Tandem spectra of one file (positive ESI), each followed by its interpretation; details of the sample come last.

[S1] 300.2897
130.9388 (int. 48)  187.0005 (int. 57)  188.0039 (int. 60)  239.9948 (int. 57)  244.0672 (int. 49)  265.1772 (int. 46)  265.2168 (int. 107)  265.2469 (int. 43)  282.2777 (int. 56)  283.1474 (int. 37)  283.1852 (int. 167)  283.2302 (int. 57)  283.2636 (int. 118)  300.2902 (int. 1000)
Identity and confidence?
Mass differences fit H2O to 282.2777. Main product ions: 283.2636 C18H35O2+, 282.2777 C18H36NO+. Ion formula C18H38NO2+; adduct and structure open. Retention 2.6 min.

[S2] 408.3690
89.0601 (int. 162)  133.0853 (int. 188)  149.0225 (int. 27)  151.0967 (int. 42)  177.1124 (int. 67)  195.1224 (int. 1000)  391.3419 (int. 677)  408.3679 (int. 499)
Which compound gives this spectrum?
Mass differences fit NH3 to 391.3419. Main product ions: 391.3419 C22H47O5+, 195.1224 C8H19O5+, 151.0967 C6H15O4+. Tentatively 2-[2-[2-(2-tetradecoxyethoxy)ethoxy]ethoxy]ethanol, CCCCCCCCCCCCCCOCCOCCOCCOCCO or a related isomer (C22H46O5, [M+NH4]+). Class: Organooxygen compounds. Confidence 0.51. Retention 2.6 min.
Candidates for C22H46O5 [M+NH4]+, with the chance of each: 2-[2-[2-(2-tetradecoxyethoxy)ethoxy]ethoxy]ethanol, CCCCCCCCCCCCCCOCCOCCOCCOCCO, p=51% | other, p=49%

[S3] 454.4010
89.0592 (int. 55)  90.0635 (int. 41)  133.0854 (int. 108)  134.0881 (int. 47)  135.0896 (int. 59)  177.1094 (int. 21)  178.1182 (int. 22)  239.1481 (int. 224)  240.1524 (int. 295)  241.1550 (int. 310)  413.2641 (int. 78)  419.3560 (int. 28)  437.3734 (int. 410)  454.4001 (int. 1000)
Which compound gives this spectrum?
Mass differences fit NH3 to 437.3734. Fragments with one fitting formula: 89.0592 C4H9O2+. No formula scored well. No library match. Retention 2.6 min.

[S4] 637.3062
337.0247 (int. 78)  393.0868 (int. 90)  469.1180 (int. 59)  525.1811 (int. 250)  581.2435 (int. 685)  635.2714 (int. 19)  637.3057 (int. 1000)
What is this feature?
Mass differences fit C4H8 to 581.2435. Ion formula probably C33H51O8P2+. This ion alone may not settle the call. Confidence 0.75. Retention 2.6 min.

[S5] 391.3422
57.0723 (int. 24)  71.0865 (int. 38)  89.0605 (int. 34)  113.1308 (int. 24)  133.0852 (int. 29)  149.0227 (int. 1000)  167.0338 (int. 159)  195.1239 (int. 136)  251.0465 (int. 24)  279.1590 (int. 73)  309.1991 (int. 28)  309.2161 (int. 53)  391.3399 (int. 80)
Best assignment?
Ion formula C22H47O5+; adduct and structure open. This ion alone may not settle the call. Retention 2.6 min.

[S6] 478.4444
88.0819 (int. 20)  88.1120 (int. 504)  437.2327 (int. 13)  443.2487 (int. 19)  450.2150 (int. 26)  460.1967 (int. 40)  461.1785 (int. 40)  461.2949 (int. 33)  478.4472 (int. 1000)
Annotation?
Fragments with one fitting formula: 88.1120 C5H14N+. Candidate ion formulas, none certain: C34H56N+ (score 0.09, explains 34%). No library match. Retention 2.7 min.

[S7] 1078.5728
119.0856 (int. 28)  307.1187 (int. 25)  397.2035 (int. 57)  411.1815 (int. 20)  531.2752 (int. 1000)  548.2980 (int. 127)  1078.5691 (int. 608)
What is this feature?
Ion formula probably C66H80NO12+. This ion alone may not settle the call. Much of the strong signal is not assigned to this ion. Retention 2.7 min.

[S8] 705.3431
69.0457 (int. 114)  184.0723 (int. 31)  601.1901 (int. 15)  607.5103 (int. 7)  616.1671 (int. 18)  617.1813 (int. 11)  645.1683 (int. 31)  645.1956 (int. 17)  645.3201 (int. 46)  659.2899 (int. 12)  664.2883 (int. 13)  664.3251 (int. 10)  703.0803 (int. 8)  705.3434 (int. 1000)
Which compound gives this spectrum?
Mass differences fit C2H4O2 to 645.3201. Fragments with one fitting formula: 69.0457 C3H5N2+. No formula scored well. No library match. Retention 2.7 min.

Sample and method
Species: Mus musculus
Material: plasma
Time: 24 weeks of age
Strain: C57BL/6
Treatment: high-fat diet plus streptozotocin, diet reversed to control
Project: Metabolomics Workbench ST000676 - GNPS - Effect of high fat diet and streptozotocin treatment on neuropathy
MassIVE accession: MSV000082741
